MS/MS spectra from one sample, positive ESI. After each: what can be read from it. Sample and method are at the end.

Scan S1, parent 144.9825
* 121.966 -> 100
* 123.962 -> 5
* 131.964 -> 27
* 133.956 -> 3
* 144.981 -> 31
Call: Likely inorganic or metal-containing ion. RT = 9.1 min

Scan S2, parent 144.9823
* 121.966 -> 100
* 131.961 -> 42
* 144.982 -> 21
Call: Likely inorganic or metal-containing ion. RT = 9.1 min

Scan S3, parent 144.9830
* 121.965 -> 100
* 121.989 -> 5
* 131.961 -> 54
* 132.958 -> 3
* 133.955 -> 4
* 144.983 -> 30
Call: Likely inorganic or metal-containing ion. RT = 9.2 min

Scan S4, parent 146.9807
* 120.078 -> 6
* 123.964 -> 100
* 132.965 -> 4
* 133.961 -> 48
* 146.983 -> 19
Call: Likely inorganic or metal-containing ion. RT = 9.2 min

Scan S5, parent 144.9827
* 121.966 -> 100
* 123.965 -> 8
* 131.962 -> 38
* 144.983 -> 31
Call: Likely inorganic or metal-containing ion. RT = 9.2 min

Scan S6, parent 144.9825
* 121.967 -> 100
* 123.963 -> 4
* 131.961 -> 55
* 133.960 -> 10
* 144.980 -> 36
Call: Likely inorganic or metal-containing ion. RT = 9.3 min

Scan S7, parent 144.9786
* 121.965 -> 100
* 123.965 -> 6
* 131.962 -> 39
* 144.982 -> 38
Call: Likely inorganic or metal-containing ion. RT = 9.4 min

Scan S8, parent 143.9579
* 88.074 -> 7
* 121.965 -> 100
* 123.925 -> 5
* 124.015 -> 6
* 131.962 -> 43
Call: Likely inorganic or metal-containing ion. This scan alone may not settle the call. RT = 9.4 min

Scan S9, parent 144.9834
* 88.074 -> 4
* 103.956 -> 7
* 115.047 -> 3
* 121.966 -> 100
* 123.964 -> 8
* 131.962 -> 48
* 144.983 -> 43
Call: Likely inorganic or metal-containing ion. RT = 9.4 min

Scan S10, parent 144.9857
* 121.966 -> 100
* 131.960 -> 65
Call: Reads as chromium adduct ion (CrC2H7NO3+). RT = 9.4 min

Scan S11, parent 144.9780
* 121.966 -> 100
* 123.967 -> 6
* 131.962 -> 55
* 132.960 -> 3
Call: Likely inorganic or metal-containing ion. RT = 9.4 min

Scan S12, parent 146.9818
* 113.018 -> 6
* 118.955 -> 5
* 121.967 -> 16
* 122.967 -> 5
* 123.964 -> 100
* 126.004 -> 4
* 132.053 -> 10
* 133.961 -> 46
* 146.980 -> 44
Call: Likely inorganic or metal-containing ion. RT = 9.5 min

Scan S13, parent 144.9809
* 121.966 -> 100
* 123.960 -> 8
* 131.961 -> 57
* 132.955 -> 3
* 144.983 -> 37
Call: Likely inorganic or metal-containing ion. RT = 9.6 min

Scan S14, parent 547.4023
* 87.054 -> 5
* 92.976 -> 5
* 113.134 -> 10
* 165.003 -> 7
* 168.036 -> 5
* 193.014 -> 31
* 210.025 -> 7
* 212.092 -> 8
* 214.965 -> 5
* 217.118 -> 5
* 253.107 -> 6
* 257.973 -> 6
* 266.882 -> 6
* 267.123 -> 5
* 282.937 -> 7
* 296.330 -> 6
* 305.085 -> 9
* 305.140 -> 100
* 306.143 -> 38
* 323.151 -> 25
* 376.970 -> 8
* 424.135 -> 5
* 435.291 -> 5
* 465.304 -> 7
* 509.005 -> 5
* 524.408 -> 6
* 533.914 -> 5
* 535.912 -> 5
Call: Tentative composition C30H59O6S+. RT = 9.6 min.
Annotated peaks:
305.140 = C14H25O5S+
323.151 = C14H27O6S+

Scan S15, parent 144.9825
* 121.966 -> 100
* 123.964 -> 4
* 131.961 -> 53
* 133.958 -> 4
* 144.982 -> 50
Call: Likely inorganic or metal-containing ion. RT = 9.6 min

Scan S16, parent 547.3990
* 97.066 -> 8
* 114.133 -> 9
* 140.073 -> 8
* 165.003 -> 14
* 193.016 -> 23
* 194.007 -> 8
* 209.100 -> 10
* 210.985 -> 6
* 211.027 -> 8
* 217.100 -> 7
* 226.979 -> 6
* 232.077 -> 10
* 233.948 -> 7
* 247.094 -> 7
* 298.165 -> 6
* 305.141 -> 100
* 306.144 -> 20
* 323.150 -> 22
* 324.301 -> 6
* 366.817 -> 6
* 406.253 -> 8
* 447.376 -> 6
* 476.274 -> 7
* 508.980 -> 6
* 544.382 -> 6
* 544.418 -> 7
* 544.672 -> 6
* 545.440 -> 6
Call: Likely formula C33H54O6 ([M+H]+, ion C33H55O6+). RT = 9.6 min

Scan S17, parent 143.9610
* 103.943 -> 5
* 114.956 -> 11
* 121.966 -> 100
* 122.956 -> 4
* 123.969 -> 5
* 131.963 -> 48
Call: Likely inorganic or metal-containing ion. This scan alone may not settle the call. RT = 9.7 min

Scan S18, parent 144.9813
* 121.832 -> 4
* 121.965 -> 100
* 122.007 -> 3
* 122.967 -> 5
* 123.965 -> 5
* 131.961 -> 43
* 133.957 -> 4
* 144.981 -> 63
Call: Likely inorganic or metal-containing ion. RT = 9.7 min

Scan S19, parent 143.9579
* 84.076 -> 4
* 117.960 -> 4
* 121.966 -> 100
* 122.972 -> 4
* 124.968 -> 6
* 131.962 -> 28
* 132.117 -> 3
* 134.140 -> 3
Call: Likely inorganic or metal-containing ion. This scan alone may not settle the call. RT = 9.7 min

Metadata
Sample metadata: blank or medium control
